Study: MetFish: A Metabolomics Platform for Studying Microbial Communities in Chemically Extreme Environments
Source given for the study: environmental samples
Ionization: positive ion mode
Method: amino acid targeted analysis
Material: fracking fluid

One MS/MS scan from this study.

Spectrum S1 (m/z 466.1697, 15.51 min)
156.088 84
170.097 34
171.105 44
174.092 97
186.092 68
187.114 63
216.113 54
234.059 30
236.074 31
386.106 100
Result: Formula: undetermined. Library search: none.
